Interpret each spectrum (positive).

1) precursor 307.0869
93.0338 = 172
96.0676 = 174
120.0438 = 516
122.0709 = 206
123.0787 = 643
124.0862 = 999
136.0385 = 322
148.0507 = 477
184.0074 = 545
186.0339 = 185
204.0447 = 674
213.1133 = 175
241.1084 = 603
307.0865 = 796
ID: [M+H]+ of C13H14N4O3S, probably Cc1cc(C)nc(NS(=O)(=O)c2ccc(NC=O)cc2)n1. Likely class: Benzene and substituted derivatives. Elutes at 3.9 min.
Possible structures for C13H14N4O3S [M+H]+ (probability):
Cc1cc(C)nc(NS(=O)(=O)c2ccc(NC=O)cc2)n1 0.72
other 0.28
Peak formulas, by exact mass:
93.0338: C6H5O+
120.0438: C7H6NO+ (piece *c1ccc(NC=O)cc1)
122.0709: C6H8N3+ (piece *Nc1nc(C)cc(C)n1)
124.0862: C6H10N3+ (piece *Nc1nc(C)cc(C)n1)
136.0385: C7H6NO2+ (C6H9N3OS lost)
148.0507: C7H6N3O+ (C6H9NO2S lost)
184.0074: C7H6NO3S+ (piece *S(=O)(=O)c1ccc(NC=O)cc1)
186.0339: C6H8N3O2S+ (piece *S(=O)(=O)Nc1nc(C)cc(C)n1)
204.0447: C6H10N3O3S+ (C7H5N lost)
213.1133: C12H13N4+ (CH2O3S lost)
241.1084: C13H13N4O+ (H2O2S lost)
307.0865: C13H15N4O3S+ (precursor)

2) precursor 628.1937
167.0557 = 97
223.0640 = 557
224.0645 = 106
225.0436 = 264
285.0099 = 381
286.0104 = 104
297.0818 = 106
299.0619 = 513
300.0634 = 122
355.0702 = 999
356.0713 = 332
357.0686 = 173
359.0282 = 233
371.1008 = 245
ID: Likely siloxane background ion. Elutes at 9.4 min.

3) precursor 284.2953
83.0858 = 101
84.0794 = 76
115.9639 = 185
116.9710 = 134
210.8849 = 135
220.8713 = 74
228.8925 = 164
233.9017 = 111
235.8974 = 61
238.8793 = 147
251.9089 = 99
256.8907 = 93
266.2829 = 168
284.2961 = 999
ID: Tentative composition C18H38NO+. This scan alone may not settle the call. Elutes at 9.7 min.

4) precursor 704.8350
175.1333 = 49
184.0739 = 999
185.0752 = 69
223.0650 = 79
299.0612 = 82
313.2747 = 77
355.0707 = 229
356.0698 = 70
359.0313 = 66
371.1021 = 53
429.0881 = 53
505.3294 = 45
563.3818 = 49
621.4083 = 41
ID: Likely siloxane background ion. This scan alone may not settle the call. Elutes at 9.8 min.

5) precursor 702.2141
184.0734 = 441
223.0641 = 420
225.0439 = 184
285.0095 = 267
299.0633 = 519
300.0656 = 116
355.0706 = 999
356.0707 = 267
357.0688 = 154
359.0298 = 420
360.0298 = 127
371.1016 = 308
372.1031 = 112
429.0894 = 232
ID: Likely siloxane background ion. Elutes at 9.9 min.

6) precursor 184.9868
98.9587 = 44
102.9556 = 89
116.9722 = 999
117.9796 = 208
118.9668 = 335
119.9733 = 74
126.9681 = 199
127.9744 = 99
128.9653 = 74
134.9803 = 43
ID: Likely inorganic or metal-containing ion. Elutes at 10.2 min.

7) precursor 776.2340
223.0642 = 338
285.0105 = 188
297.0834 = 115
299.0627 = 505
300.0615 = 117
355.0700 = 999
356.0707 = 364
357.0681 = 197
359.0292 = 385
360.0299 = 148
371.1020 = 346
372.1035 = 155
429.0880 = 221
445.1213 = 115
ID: Likely siloxane background ion. Elutes at 10.3 min.

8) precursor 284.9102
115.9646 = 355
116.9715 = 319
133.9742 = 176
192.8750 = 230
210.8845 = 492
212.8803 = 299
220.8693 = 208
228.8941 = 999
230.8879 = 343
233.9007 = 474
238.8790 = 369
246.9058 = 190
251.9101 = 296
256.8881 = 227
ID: Likely inorganic or metal-containing ion. Elutes at 10.5 min.

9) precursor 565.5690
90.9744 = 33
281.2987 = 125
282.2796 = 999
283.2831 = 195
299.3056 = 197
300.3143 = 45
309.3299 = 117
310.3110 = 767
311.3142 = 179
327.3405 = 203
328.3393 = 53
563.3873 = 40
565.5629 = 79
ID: Tentative composition C36H73N2O2+. The call may need more than this one scan. Elutes at 10.7 min.
Possible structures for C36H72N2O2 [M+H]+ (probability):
N-[2-(hexadecanoylamino)ethyl]octadecanamide, CCCCCCCCCCCCCCCCCC(=O)NCCNC(=O)CCCCCCCCCCCCCCC 0.08
CCCCCCCCCCCCCCCC(=O)NCCN(CC)C(=O)CCCCCCCCCCCCCCC (in silico) 0.04
other 0.88
Peak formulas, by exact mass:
282.2796: C18H36NO+
299.3056: C18H39N2O+
310.3110: C20H40NO+
565.5629: C36H73N2O2+ (precursor)

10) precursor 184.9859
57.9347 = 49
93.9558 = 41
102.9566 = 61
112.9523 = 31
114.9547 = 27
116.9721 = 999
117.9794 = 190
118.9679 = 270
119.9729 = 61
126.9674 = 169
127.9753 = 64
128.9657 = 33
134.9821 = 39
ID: Likely inorganic or metal-containing ion. Elutes at 10.7 min.

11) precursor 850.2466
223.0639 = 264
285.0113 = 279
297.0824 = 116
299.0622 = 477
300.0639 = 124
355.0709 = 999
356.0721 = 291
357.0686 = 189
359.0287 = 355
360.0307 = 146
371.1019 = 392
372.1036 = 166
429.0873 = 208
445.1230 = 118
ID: Likely siloxane background ion. Elutes at 10.8 min.

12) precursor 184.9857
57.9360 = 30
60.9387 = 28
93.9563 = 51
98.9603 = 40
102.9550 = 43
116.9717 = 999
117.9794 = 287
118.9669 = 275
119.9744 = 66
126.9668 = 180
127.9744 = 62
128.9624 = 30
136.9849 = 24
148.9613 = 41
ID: Likely inorganic or metal-containing ion. Elutes at 11.3 min.

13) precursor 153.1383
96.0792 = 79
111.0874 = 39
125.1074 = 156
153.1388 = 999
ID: Composition C9H17N2+; not identified further. Likely class: Azepanes. This scan alone may not settle the call. Elutes at 11.7 min.
Peak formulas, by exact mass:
125.1074: C7H13N2+ (C2H4 lost)
153.1388: C9H17N2+ (precursor)

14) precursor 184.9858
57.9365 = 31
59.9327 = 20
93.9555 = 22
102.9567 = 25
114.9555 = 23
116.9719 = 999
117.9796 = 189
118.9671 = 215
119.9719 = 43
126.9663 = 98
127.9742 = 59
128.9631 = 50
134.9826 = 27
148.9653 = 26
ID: Likely inorganic or metal-containing ion. Elutes at 11.8 min.

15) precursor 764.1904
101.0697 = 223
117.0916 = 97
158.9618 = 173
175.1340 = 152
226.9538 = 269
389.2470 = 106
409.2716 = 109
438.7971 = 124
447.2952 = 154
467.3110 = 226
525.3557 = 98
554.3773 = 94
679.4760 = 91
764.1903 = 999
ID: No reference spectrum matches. Formula: undetermined. Elutes at 11.8 min.

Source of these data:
Instrument: impact
Study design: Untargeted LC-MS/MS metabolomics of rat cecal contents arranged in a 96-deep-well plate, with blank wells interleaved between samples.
Sample metadata: run type: blank; method: C18 reversed-phase UHPLC, positive mode, Bruker maXis Impact
Accession: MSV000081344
